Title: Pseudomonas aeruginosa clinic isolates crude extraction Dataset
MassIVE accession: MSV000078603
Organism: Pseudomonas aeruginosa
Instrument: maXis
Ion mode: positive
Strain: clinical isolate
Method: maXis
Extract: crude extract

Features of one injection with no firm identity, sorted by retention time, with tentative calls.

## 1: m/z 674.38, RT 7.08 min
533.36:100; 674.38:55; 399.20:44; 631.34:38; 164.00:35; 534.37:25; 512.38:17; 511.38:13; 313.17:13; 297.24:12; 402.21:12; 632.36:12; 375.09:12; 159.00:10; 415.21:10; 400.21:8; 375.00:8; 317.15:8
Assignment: A weak lead: PE 30:6, C35H58NO8P, [M+Na]+. This scan alone may not settle the call.

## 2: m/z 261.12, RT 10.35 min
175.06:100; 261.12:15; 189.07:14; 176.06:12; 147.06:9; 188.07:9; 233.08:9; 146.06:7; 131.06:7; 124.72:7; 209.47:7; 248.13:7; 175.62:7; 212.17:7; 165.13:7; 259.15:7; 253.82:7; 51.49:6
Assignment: Ion formula probably C14H17N2O3+. The call may need more than this one scan.

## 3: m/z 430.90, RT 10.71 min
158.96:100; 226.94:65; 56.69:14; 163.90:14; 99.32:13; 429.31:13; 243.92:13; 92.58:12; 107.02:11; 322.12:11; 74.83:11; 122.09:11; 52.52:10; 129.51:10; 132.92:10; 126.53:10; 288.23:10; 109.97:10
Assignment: Likely inorganic or metal-containing ion. This scan alone may not settle the call.

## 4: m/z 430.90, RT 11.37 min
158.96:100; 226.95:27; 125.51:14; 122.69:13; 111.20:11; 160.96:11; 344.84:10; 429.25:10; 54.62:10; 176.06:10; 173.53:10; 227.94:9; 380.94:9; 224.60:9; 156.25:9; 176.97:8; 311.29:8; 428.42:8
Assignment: Likely inorganic or metal-containing ion. This scan alone may not settle the call.

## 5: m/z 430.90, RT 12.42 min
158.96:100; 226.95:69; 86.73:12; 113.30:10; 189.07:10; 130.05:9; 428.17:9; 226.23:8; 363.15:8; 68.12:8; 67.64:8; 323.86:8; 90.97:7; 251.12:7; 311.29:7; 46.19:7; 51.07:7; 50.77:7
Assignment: Likely inorganic or metal-containing ion. This scan alone may not settle the call.

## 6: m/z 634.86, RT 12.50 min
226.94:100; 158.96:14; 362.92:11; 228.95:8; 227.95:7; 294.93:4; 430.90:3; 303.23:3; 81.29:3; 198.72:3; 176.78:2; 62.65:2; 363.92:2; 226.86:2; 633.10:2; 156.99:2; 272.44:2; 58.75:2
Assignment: Likely inorganic or metal-containing ion. This scan alone may not settle the call.

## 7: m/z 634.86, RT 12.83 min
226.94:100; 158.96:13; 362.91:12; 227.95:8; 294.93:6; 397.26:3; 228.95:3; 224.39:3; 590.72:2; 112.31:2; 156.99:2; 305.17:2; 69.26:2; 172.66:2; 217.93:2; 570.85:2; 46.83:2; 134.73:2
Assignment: Likely inorganic or metal-containing ion. This scan alone may not settle the call.
